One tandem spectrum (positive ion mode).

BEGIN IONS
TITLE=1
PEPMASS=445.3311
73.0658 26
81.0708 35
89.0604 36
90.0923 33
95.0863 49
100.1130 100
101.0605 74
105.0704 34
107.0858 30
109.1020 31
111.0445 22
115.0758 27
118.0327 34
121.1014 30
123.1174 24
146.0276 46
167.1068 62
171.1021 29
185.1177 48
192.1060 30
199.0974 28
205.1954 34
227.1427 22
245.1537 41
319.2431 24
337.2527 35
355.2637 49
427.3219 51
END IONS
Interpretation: Composition C28H45O4+; not identified further. Estimated probability 0.91. RT 13.3 min.
Fragment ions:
  427.3219 C28H43O3+ (H2O lost)
  355.2637 C24H35O2+ (C4H10O2 lost)
  245.1537 C16H21O2+
  227.1427 C16H19O+
  205.1954 C15H25+
  199.0974 C10H15O4+
  185.1177 C10H17O3+
  171.1021 C9H15O3+
  167.1068 C10H15O2+
  123.1174 C9H15+
  121.1014 C9H13+
  115.0758 C6H11O2+
  111.0445 C6H7O2+
  109.1020 C8H13+
  107.0858 C8H11+
  105.0704 C8H9+
  101.0605 C5H9O2+
  95.0863 C7H11+
  81.0708 C6H9+
  73.0658 C4H9O+
Possible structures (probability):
  Hippuristanol, CC1CC2(OC3CC4C5CCC6CC(O)CCC6(C)C5C(O)CC4(C)C3C2(C)O)OC1(C)C as [M+H-H2O]+, p=0.09
  CC(C)C(C)C=CC(C)C1CCC2C3=CC(O)C45CC(O)CCC4(C)C3(CCC21C)OO5 as [M+H]+, p=0.07
  3beta,5alpha,9alpha-trihydroxyergosta-7,22-dien-6-one, CC(C)C(C)C=CC(C)C1CCC2C3=CC(=O)C4(O)CC(O)CCC4(C)C3(O)CCC21C as [M+H]+, p=0.04
  not listed, p=0.80

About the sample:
Organism: Fusarium fujikuroi
Instrument: Q Exactive
Material: culture extract
Treatment: unconditioned medium control
Medium: high-nitrogen ICI medium (60 mM NH4NO3)
Data set: Fusarium
Keywords: Co-Culture 10% ICI 100% ICI
MassIVE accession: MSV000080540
